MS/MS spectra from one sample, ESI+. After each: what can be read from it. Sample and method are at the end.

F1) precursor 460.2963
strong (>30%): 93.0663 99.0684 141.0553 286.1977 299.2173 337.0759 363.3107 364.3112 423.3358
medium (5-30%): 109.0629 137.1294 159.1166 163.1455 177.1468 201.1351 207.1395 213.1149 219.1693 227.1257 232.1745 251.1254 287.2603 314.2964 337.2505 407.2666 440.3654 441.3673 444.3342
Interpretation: Best ion formula, uncertain: C20H46NO8S+. A better scan would help confirm this. RT = 6.1 min

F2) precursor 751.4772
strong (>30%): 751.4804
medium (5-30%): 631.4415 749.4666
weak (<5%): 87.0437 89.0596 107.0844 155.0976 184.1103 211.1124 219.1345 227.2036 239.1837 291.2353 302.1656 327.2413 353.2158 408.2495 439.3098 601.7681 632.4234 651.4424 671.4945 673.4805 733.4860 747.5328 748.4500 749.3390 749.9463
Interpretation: Best ion formula, uncertain: C36H72NaO14+. This ion alone may not settle the call. RT = 6.3 min

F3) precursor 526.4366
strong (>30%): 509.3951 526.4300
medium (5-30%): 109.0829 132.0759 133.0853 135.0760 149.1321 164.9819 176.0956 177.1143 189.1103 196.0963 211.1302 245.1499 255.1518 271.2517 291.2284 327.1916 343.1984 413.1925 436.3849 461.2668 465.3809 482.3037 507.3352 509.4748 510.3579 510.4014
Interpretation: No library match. Tentative formulas, best first: C33H56N3O2+, score 0.13. By mass alone: 149.1321 C11H17+. RT = 6.7 min

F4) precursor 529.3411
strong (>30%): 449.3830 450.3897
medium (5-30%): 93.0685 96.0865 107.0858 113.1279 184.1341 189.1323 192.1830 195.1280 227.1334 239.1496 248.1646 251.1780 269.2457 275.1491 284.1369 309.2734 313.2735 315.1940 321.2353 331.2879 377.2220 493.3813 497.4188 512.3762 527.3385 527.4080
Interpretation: Best ion formula, uncertain: C25H53O9S+. A better scan would help confirm this. RT = 7.6 min

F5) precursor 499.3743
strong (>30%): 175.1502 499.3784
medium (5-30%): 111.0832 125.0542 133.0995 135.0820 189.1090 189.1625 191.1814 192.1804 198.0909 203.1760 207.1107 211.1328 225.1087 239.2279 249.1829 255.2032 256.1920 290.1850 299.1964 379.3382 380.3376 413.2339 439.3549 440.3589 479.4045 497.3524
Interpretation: Best ion formula, uncertain: C32H51O4+. A better scan would help confirm this. RT = 7.6 min

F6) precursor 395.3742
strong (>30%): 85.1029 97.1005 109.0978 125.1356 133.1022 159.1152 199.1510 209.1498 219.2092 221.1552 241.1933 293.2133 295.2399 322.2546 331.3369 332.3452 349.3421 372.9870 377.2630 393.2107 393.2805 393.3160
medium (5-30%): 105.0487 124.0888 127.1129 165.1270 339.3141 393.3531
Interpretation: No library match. No formula scored well. Mass differences fit C4H8 to 339.3141. By mass alone: 133.1022 C10H13+, 127.1129 C8H15O+, 97.1005 C7H13+. RT = 9.1 min

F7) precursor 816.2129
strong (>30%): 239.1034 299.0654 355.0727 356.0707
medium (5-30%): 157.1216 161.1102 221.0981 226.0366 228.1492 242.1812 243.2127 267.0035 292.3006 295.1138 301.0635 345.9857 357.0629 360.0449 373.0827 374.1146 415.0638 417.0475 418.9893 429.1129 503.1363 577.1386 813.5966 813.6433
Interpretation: Likely siloxane background ion. A better scan would help confirm this. RT = 9.6 min

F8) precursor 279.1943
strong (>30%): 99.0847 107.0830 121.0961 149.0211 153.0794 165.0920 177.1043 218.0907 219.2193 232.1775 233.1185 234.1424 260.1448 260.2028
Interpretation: Best ion formula, uncertain: C17H27O3+. A better scan would help confirm this. Some main peaks are unassigned, so the spectrum may be mixed. RT = 9.6 min

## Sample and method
Sample origin: Homo sapiens
Mass spectrometer: maXis
Preparation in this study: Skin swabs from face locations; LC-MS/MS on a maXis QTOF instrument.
This injection: time: day 1, 4 hours after first use; material: facial skin swab; treatment: Colgate facial cleanser
Data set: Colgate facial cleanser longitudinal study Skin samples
